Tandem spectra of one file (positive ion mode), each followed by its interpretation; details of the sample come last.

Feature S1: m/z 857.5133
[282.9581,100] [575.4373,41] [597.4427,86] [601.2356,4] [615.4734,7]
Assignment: Best ion formula, uncertain: C43H79NaO13P+. This scan alone may not settle the call. Observed at 904 s.

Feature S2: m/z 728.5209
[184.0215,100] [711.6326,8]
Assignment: Formula candidates: C40H75NO8P+ (66% of fragment height). Observed at 908 s.

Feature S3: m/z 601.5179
[95.0852,42](C7H11+) [97.1009,13](C7H13+) [109.1010,29](C8H13+) [121.1011,24](C9H13+) [123.1168,18](C9H15+) [135.1168,21](C10H15+)
[149.1324,14](C11H17+) [263.2369,15](C18H31O+) [265.2524,18](C18H33O+) [601.5185,100](C39H69O4+ precursor)
Assignment: C39H69O4+; most likely C39H70O5 as [M+H-H2O]+. No structure assigned. Observed at 916 s.

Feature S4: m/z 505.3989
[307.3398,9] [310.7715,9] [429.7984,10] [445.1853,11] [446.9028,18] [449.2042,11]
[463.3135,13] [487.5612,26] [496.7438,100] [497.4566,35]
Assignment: Likely siloxane background ion. This scan alone may not settle the call. Observed at 936 s.

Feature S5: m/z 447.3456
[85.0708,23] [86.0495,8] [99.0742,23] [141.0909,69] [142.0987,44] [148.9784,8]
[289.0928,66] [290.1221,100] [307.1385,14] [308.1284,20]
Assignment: Best ion formula, uncertain: C28H47O4+. This scan alone may not settle the call. Some main peaks are unassigned, so the spectrum may be mixed. Observed at 948 s.

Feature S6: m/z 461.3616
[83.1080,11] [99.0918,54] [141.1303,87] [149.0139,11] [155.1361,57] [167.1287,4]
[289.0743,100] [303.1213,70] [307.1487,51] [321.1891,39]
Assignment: Ion formula C29H49O4+; adduct and structure open. This scan alone may not settle the call. Some main peaks are unassigned, so the spectrum may be mixed. Observed at 960 s.

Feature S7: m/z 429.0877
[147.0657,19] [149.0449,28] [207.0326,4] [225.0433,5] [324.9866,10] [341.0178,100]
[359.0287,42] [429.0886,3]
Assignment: Likely siloxane background ion. Observed at 972 s.

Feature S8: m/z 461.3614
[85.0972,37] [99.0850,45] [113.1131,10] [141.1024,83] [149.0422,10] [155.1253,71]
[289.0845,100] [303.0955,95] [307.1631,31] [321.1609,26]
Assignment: Ion formula C29H49O4+; adduct and structure open. This scan alone may not settle the call. Some main peaks are unassigned, so the spectrum may be mixed. Observed at 988 s.

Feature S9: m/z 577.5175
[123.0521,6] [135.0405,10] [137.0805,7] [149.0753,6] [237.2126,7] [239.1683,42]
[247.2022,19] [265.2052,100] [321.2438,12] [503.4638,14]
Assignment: Best ion formula, uncertain: C37H69O4+. This scan alone may not settle the call. Some main peaks are unassigned, so the spectrum may be mixed. Observed at 994 s.

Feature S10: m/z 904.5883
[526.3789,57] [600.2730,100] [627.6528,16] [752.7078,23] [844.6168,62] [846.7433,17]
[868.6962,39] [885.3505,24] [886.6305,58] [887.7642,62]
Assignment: Best ion formula, uncertain: C47H87NO13P+. Observed at 1004 s.

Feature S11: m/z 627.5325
[91.0539,19](C7H7+) [95.0852,28](C7H11+) [105.0697,15](C8H9+) [109.1010,19](C8H13+) [119.0854,22](C9H11+) [133.1011,18](C10H13+)
[203.1795,21](C15H23+) [341.3050,100](C21H41O3+) [395.3154,11](C24H43O4+) [627.5344,39](C41H71O4+ precursor)
Assignment: Best ion formula, uncertain: C41H71O4+. Observed at 1004 s.

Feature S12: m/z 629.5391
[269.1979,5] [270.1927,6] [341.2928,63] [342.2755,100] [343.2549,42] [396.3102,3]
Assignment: Best ion formula, uncertain: C41H71O4+. What was isolated is the M+2 isotope of that ion. Observed at 1017 s.

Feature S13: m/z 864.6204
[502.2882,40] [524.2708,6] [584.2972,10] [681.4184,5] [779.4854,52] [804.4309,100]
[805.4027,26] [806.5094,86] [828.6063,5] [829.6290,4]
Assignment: Best ion formula, uncertain: C46H90NO11S+. This scan alone may not settle the call. Some main peaks are unassigned, so the spectrum may be mixed. Observed at 1039 s.

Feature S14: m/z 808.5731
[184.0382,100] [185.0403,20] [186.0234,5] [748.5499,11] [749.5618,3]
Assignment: A weak lead: PC 38:6, C46H80NO8P, [M+H]+. What was isolated is the M+2 isotope of that ion. Observed at 1042 s.

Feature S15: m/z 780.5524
[184.0357,100](C8H8O5+•) [596.4770,4] [597.4649,4] [720.4366,29] [721.4371,19]
Assignment: Best ion formula, uncertain: C44H79NO8P+. Observed at 1051 s.

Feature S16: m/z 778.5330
[146.9818,61](C2H5NaO4P+) [184.0735,12] [313.2740,4](C19H37O3+) [463.2221,5](C23H37NaO6P+) [573.4878,27](C37H65O4+) [574.4913,4]
[595.4701,100] [596.4736,15] [719.4619,19](C39H69NaO8P+ loss of C3H9N) [778.5359,6](C42H78NNaO8P+ precursor)
Assignment: Best ion formula, uncertain: C42H78NNaO8P+. Likely class: Glycerophospholipids. Observed at 1064 s.

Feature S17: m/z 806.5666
[184.0594,100](C8H10NO4+) [622.4603,7](C36H65NO5P+) [623.5200,4] [745.5068,3] [746.4889,35](C43H71O8P+•) [747.4454,19]
Assignment: C46H81NO8P+; most likely C46H80NO8P as [M+H]+. No structure assigned. This scan alone may not settle the call. Observed at 1068 s.

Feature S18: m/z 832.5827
[184.0278,100](C8H9O3P+•) [648.5146,8](C46H66NO+) [649.4887,4] [771.6804,6] [772.5624,45](C46H79NO6P+ loss of C2H4O2) [773.5097,29](C45H74O8P+ loss of C3H9N)
Assignment: C48H83NO8P+; most likely C48H82NO8P as [M+H]+. No structure assigned. This scan alone may not settle the call. Observed at 1073 s.

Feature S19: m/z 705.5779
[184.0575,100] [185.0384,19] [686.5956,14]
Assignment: Formula candidates: C40H82O7P+ (75% of fragment height). The first would be C40H81O7P as [M+H]+. Observed at 1086 s.

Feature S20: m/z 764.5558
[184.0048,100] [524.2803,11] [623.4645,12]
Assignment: Best ion formula, uncertain: C44H79NO7P+. This scan alone may not settle the call. Some main peaks are unassigned, so the spectrum may be mixed. Observed at 1089 s.

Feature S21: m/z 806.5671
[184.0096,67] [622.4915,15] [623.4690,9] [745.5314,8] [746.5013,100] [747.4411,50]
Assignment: Best ion formula, uncertain: C46H81NO8P+. This scan alone may not settle the call. Some main peaks are unassigned, so the spectrum may be mixed. Observed at 1103 s.

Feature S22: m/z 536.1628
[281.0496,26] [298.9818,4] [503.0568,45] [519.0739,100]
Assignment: Likely siloxane background ion. This scan alone may not settle the call. Observed at 1108 s.

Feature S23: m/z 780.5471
[146.9816,55](C2H5NaO4P+) [184.0732,15] [575.5029,31] [597.4845,100] [721.4768,64](C39H71NaO8P+ loss of C3H9N) [780.5500,39](C42H80NNaO8P+ precursor)
Assignment: C42H80NNaO8P+; most likely C42H80NO8P as [M+Na]+. No structure assigned. Likely class: Glycerophospholipids. Observed at 1133 s.

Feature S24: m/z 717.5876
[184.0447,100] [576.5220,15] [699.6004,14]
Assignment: Best ion formula, uncertain: C40H82N2O6P+. This scan alone may not settle the call. Observed at 1146 s.

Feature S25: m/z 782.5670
[184.0148,100](C7H7NO3P+) [598.5187,7](C39H68NO3+) [599.6035,4] [721.6947,5] [722.5334,40] [723.5255,23]
Assignment: Best ion formula, uncertain: C44H81NO8P+. This scan alone may not settle the call. Observed at 1148 s.

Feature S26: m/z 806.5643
[146.9816,43](C2H5NaO4P+) [184.0732,6] [491.2524,3] [601.5182,24] [623.5003,100] [747.4919,55](C41H73NaO8P+ loss of C3H9N)
[806.5654,31](C44H82NNaO8P+ precursor)
Assignment: Likely the lipid PC 36:3 (C44H82NO8P, [M+Na]+). Observed at 1159 s.

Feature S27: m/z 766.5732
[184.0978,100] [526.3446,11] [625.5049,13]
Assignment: Best ion formula, uncertain: C44H81NO7P+. This scan alone may not settle the call. Observed at 1163 s.

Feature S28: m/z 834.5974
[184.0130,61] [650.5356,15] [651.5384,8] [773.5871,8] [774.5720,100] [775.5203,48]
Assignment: Best ion formula, uncertain: C48H85NO8P+. This scan alone may not settle the call. Observed at 1173 s.

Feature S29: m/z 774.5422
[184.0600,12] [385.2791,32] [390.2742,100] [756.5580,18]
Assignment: Best ion formula, uncertain: C45H77NO7P+. This scan alone may not settle the call. Observed at 1178 s.

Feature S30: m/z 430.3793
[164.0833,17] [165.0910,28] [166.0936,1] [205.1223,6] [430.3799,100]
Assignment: Formula candidates: C25H53NO2P+ (93% of fragment height). Observed at 1178 s.

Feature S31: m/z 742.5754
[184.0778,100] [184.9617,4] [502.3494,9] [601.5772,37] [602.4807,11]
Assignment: Best ion formula, uncertain: C42H81NO7P+. This scan alone may not settle the call. Some main peaks are unassigned, so the spectrum may be mixed. Observed at 1180 s.

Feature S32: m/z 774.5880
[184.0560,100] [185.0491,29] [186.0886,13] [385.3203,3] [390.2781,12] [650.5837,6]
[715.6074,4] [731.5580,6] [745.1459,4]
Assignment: Best ion formula, uncertain: C46H80NO8+. This scan alone may not settle the call. Observed at 1187 s.

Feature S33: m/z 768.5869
[184.0150,100](C7H7NO3P+) [528.3787,14](C29H55NO5P+) [627.5333,26](C41H71O4+) [708.4745,11]
Assignment: Best ion formula, uncertain: C44H83NO7P+. Observed at 1216 s.

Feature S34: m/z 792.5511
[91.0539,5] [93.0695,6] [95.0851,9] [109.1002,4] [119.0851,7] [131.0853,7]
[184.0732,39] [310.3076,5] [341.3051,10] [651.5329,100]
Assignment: Ion formula C45H79NO8P+; adduct and structure open. Observed at 1226 s.

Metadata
Sample origin: Homo sapiens
Preparation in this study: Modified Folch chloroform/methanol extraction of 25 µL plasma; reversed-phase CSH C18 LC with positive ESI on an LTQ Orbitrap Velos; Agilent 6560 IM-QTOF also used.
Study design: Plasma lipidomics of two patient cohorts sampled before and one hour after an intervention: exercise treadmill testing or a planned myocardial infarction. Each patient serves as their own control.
Material: plasma
Extract: modified Folch chloroform/methanol
Method: LC-MS positive mode, Orbitrap Velos, CSH column
Dataset: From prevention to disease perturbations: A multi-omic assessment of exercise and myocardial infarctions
